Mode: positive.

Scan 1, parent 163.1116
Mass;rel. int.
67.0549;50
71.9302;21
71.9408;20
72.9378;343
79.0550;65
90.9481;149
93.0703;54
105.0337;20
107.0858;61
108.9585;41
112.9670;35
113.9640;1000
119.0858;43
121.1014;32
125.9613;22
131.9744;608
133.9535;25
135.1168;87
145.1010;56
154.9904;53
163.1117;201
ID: Tentative composition C11H15O+. Much of the strong signal is not assigned to this ion. Retention time: 456 s.

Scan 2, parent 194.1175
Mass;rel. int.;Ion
58.0660;176;C3H8N+
111.9687;84;
112.9668;34;
129.9790;45;
130.9767;26;
135.0441;687;C8H7O2+ loss of C3H9N
148.9770;26;
167.9960;19;
188.8318;23;
194.1176;1000;C11H16NO2+ precursor
ID: Composition C11H16NO2+; not identified further. This scan alone may not settle the call. Confidence 0.97. Retention time: 458 s.
Ranked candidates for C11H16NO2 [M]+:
- (4-carboxyphenyl)methyl-trimethylazanium, C[N+](C)(C)Cc1ccc(C(=O)O)cc1, p=0.47
- none of these, p=0.53

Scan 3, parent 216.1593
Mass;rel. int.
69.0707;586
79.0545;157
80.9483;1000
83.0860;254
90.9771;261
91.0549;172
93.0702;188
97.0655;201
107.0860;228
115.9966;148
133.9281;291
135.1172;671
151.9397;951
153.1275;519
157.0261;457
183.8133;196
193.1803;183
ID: Composition C11H22NO3+; not identified further. Much of the strong signal is not assigned to this ion. Retention time: 463 s.

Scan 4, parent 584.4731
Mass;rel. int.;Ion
89.0602;1000;C4H9O2+
133.0859;575;C6H13O3+
147.0310;60;
177.1122;209;C8H17O4+
192.8287;56;
203.0605;51;
203.0970;57;
364.8752;55;
371.2274;141;C16H35O9+
388.7352;63;
ID: [M+NH4]+ of C30H62O9; a weak lead is CCCCCCCCCCCCCCOCCOCCOCCOCCOCCOCCOCCOCCO or something close to it. Likely class: Organooxygen compounds. Confidence 0.60. Retention time: 463 s.
Ranked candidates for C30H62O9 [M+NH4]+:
- CCCCCCCCCCCCCCOCCOCCOCCOCCOCCOCCOCCOCCO, p=0.60
- none of these, p=0.40

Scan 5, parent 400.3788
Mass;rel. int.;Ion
58.9453;54;
65.0479;66;
161.1935;80;
264.2449;68;
311.2945;1000;C20H39O2+ loss of C4H11NO
312.2976;108;
400.3785;345;C24H50NO3+ precursor
ID: Composition C24H50NO3+; not identified further. This scan alone may not settle the call. Confidence 0.97. Retention time: 459 s.
Ranked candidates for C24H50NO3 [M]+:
- 2-hydroxyethyl-dimethyl-(2-octadecanoyloxyethyl)azanium, CCCCCCCCCCCCCCCCCC(=O)OCC[N+](C)(C)CCO, p=0.42
- none of these, p=0.58

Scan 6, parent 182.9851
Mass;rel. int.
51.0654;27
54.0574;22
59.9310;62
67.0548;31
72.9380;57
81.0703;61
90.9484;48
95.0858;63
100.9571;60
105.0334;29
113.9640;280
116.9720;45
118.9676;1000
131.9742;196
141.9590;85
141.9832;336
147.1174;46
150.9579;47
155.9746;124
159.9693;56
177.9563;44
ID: Reads as inorganic or metal-containing ion. Confidence 0.80. Retention time: 455 s.

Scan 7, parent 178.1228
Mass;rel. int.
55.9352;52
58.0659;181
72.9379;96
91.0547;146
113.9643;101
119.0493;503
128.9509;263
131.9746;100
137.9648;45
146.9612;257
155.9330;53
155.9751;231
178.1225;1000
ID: Composition C11H16NO+; not identified further. Retention time: 460 s.

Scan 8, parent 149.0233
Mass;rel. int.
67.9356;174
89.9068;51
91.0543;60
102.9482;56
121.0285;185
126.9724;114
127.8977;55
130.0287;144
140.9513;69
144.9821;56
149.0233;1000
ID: Tentative composition C8H5O3+. Retention time: 457 s.

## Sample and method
Sample origin: Rattus norvegicus
MS platform: Q Exactive
Study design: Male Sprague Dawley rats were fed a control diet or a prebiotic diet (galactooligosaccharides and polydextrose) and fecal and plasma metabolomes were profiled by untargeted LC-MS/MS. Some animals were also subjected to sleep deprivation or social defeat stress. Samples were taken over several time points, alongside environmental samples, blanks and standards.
Extract: methanol-water methanol-water (4:1)
Latitude and longitude as deposited: 42.06 N, 87.67 W
Method: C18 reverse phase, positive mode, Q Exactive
Material: blood plasma
Sleep: sleep deprivation
Treatment: prebiotic diet (GOS and polydextrose)
Time: time point 4
Strain: Sprague Dawley
Dataset: ONR Primary - Stool and Plasma
